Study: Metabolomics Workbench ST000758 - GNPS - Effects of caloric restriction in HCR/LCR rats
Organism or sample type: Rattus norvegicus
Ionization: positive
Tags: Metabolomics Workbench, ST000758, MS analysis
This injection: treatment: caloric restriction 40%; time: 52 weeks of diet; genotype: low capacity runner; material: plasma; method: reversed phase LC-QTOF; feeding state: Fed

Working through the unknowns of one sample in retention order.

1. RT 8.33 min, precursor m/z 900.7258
	900.723:999 <C55H98NO8+ (precursor)>
	629.479:163 <C39H65O6+>
	603.460:136 <C37H63O6+>
	573.488:110 <C37H65O4+>
	865.690:85 <C55H93O7+ (loss of H2O + NH3)>
	883.703:84 <C55H95O8+ (loss of NH3)>
	627.459:42 <C39H63O6+>
	575.501:39 <C37H67O4+>
	293.211:35 <C18H29O3+>
	549.486:31 <C35H65O4+>
	601.443:17 <C37H61O6+>
	609.452:16
	577.518:15 <C37H69O4+>
	585.450:14 <C37H61O5+>
	547.467:13
	840.686:13
	847.681:11 <C55H91O6+ (loss of 2 H2O + NH3)>
	882.715:9 <C55H96NO7+ (loss of H2O)>
Annotation: Best ion formula, uncertain: C55H98NO8+.

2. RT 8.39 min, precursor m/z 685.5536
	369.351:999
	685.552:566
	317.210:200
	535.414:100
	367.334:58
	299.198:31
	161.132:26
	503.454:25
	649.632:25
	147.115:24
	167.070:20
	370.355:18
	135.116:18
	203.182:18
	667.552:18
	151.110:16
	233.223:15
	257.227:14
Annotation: C45H74NaO3+; most likely C45H74O3 as [M+Na]+. No structure assigned. Likely class: Steroids and steroid derivatives. This ion alone may not settle the call. Estimated probability 0.88.

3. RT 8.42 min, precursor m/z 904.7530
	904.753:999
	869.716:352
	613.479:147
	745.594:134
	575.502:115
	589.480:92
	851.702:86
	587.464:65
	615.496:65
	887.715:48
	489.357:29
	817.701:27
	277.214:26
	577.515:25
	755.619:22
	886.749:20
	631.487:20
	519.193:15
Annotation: Ion formula C55H102NO8+; adduct and structure open.

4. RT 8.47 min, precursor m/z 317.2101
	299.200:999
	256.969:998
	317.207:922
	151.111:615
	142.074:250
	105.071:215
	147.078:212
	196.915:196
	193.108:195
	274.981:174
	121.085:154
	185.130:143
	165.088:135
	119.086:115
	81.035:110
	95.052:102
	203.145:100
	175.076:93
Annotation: Precursor loses H2O to 299.200. Fragments with one fitting formula: 119.086 C9H11+, 105.071 C8H9+.

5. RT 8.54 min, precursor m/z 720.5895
	369.351:999 <C27H45+>
	720.588:496 <C47H78NO4+ (precursor)>
	685.550:126
	703.563:74 <C47H75O4+ (loss of NH3)>
	317.211:61 <C20H29O3+>
	579.531:61 <C37H71O4+>
	335.220:39
	161.131:33
	243.211:27
	299.199:26
	147.117:24
	381.315:24
	370.352:23
	367.336:18
	175.148:17
	287.273:16
	233.226:15
	259.243:15
Annotation: Tentatively CCCCCC(O)C=CC1C(=O)C=CC1CC=CCCCC(=O)OC1CCC2(C)C(=CCC3C2CCC2(C)C(C(C)CCCC(C)C)CCC32)C1 (C47H74O4, [M+NH4]+). Likely class: Steroids and steroid derivatives. Estimated probability 0.61.
Structure candidates for C47H74O4 [M+NH4]+, most likely first: CCCCCC(O)C=CC1C(=O)C=CC1CC=CCCCC(=O)OC1CCC2(C)C(=CCC3C2CCC2(C)C(C(C)CCCC(C)C)CCC32)C1 (61%); something else (39%)

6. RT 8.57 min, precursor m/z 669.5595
	669.555:999 <C42H78KO3+ (precursor)>
	369.352:413 <C27H45+>
	634.587:134
	301.215:48
	652.533:41
	651.642:41
	161.130:40
	651.667:36
	370.354:27
	135.116:24
	257.217:23
	147.112:21
	217.192:18
	215.176:18
	282.279:18
	633.647:18
	121.100:18
	175.150:17
Annotation: Best ion formula, uncertain: C42H78KO3+. This ion alone may not settle the call. Estimated probability 0.67.

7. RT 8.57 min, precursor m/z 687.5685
	369.351:999 <C27H45+>
	687.568:931 <C47H75O3+ (precursor)>
	319.226:195 <C20H31O3+>
	669.560:68 <C47H73O2+ (loss of H2O)>
	301.216:50 <C20H29O2+>
	670.614:34
	161.132:32
	243.208:26
	147.116:26
	367.334:20
	257.224:19
	135.118:19
	189.161:19
	175.148:17
	287.273:17
	233.226:15
	215.177:14
	259.240:14
Annotation: Tentatively the lipid CE 20:4;O2 (C47H76O4, [M+H-H2O]+). This ion alone may not settle the call. Estimated probability 0.53.

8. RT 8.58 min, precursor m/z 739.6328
	739.630:999 <C47H83N2O4+ (precursor)>
	370.353:139
	369.349:117
	59.063:90
	704.561:15
	727.565:9
	606.557:9
	147.119:8
	737.242:6
	161.132:6 <C12H17+>
Annotation: Best ion formula, uncertain: C47H83N2O4+. This ion alone may not settle the call. Estimated probability 0.88.

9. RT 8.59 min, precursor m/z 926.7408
	926.738:999 <C57H100NO8+ (precursor)>
	629.474:189 <C39H65O6+>
	575.502:133 <C37H67O4+>
	599.500:111 <C39H67O4+>
	891.703:108 <C57H95O7+ (loss of H2O + NH3)>
	909.710:92
	627.461:80 <C39H63O6+>
	605.475:78 <C37H65O6+>
	653.475:46 <C41H65O6+>
	293.211:46 <C18H29O3+>
	601.514:41
	631.491:36 <C39H67O6+>
	549.485:30 <C35H65O4+>
	635.468:27
	873.699:23 <C57H93O6+ (loss of 2 H2O + NH3)>
	611.466:20 <C39H63O5+>
	573.483:17
	637.484:11 <C41H65O5+>
Annotation: Best ion formula, uncertain: C57H100NO8+.

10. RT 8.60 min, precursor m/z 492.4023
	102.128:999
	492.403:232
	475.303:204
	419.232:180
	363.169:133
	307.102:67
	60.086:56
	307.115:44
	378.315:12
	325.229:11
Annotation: Best ion formula, uncertain: C30H54NO4+. This scan alone may not settle the call. Estimated probability 0.78.

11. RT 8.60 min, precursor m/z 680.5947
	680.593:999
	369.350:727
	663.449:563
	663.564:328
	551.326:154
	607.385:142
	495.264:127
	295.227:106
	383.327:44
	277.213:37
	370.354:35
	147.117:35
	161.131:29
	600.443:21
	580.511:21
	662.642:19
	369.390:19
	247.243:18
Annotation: Best ion formula, uncertain: C45H78NO3+. This ion alone may not settle the call.

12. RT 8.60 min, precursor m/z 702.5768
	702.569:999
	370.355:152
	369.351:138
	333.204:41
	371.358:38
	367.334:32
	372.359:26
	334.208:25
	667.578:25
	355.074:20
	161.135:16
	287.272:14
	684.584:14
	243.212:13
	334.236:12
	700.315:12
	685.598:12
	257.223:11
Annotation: No annotation.

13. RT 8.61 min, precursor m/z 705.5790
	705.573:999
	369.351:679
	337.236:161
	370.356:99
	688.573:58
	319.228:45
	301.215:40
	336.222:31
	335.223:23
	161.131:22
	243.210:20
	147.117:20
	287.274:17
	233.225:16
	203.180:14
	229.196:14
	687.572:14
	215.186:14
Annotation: Formula candidates: C42H77N2O6+ 0.13.

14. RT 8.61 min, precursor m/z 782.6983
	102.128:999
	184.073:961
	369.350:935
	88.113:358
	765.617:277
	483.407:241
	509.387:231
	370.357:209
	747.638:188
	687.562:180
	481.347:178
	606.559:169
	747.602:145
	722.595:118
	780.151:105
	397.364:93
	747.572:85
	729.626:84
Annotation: Fragments with one fitting formula: 102.128 C6H16N+, 88.113 C5H14N+.

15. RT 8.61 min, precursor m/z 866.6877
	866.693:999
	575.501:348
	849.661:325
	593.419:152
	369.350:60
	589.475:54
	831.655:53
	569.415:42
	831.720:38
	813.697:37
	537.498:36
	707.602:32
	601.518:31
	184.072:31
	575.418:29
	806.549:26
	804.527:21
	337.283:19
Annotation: Precursor loses NH3 to 849.661, H2O + NH3 to 831.655.
